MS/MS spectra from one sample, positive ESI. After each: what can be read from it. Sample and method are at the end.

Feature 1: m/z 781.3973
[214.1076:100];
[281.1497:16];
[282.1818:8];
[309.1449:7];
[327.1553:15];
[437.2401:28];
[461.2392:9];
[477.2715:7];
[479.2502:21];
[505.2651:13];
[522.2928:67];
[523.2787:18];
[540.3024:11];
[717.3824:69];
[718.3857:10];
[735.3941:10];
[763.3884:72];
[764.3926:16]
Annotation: Neutral losses: H2O to 763.3884, CH2O2 + H2O to 717.3824. Observed at 180 s.

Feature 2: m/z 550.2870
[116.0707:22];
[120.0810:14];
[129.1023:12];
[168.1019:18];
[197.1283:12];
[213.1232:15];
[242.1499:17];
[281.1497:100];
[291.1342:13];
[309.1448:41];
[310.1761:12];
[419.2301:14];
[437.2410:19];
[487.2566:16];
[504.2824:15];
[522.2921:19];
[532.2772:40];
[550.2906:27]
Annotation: Ion formula probably C26H40N5O8+. Observed at 181 s.
Peak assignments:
- 550.2906: C26H40N5O8+ (precursor)
- 532.2772: C26H38N5O7+ (H2O lost)
- 522.2921: C25H40N5O7+ (CO lost)
- 504.2824: C25H38N5O6+ (CH2O2 lost)
- 487.2566: C25H35N4O6+ (CH5NO2 lost)
- 419.2301: C21H31N4O5+ (C5H9NO3 lost)
- 310.1761: C15H24N3O4+
- 309.1448: C15H21N2O5+
- 291.1342: C15H19N2O4+
- 281.1497: C14H21N2O4+
- 242.1499: C11H20N3O3+
- 213.1232: C10H17N2O3+
- 197.1283: C10H17N2O2+
- 168.1019: C9H14NO2+
- 129.1023: C6H13N2O+
- 120.0810: C8H10N+
- 116.0707: C5H10NO2+

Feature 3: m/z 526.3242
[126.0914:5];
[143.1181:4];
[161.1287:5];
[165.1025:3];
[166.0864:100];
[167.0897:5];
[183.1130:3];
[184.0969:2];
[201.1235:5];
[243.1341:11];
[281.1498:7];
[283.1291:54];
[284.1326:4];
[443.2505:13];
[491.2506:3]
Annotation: C25H44N5O7+; most likely C25H43N5O7 as [M+H]+. No structure assigned. Observed at 183 s.
Peak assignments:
- 443.2505: C20H35N4O7+ (C5H9N lost)
- 283.1291: C13H19N2O5+
- 281.1498: C14H21N2O4+
- 243.1341: C11H19N2O4+
- 201.1235: C9H17N2O3+
- 166.0864: C9H12NO2+
- 161.1287: C7H17N2O2+
- 126.0914: C7H12NO+

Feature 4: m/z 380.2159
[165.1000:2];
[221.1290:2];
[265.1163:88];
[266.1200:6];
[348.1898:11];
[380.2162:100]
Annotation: Ranked ion formulas (unconfirmed): C17H31N3NaO5+ (score 0.10, explains 86%). Neutral losses: CH4O to 348.1898. Observed at 183 s.

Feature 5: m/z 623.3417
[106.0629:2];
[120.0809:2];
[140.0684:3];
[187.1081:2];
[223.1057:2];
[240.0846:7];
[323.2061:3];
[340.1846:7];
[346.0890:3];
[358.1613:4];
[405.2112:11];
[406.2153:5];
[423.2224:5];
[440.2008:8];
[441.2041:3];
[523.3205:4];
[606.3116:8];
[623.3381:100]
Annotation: Small ions: 120.0809 C8H10N+. Commonly read as 120.0809 (phenylalanine immonium), though other structures fit. Observed at 184 s.

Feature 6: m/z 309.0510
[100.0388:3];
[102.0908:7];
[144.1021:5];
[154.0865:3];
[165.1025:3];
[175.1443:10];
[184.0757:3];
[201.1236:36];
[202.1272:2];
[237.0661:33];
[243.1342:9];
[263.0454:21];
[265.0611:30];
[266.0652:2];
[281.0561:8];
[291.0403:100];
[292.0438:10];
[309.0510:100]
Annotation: C16H9N2O5+; most likely C16H8N2O5 as [M+H]+. No structure assigned. Observed at 184 s.
Structure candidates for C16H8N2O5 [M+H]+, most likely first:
- 0.49 Pirenoxine, O=C(O)c1cc(O)c2c3nc4ccccc4oc-3cc(=O)c2n1
- 0.51 not listed
Peak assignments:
- 309.0510: C16H9N2O5+ (precursor)
- 281.0561: C15H9N2O4+ (CO lost)
- 265.0611: C15H9N2O3+ (CO2 lost)
- 237.0661: C14H9N2O2+ (C2O3 lost)

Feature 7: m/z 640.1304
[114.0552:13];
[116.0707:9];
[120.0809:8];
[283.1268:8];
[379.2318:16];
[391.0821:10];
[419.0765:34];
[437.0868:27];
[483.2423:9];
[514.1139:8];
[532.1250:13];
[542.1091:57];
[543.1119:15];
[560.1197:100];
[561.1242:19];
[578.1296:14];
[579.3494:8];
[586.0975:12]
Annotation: Ranked ion formulas (unconfirmed): C30H26NO15+ (score 0.83, explains 80%). If C30H26NO15+: fragments: 586.0975 C30H20NO12+, 578.1296 C29H24NO12+, 560.1197 C29H22NO11+, 542.1091 C29H20NO10+, 532.1250 C28H22NO10+, 514.1139 C28H20NO9+, 437.0868 C23H17O9+, 419.0765 C23H15O8+, 391.0821 C22H15O7+. Observed at 185 s.

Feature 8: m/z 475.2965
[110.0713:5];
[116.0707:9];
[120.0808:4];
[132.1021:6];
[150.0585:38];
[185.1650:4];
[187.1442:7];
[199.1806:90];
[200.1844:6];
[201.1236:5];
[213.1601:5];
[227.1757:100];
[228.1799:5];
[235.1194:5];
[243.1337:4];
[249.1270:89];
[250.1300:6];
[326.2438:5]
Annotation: Small ions: 132.1021 C6H14NO2+, 116.0707 C5H10NO2+. Observed at 186 s.

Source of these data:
Organism or sample type: Streptomyces sp.
Mass spectrometer: Q Exactive
Medium: ISP-2 agar
Time: 14 days
Method: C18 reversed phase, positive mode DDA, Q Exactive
Material: culture extract
Extract: methanol
Study: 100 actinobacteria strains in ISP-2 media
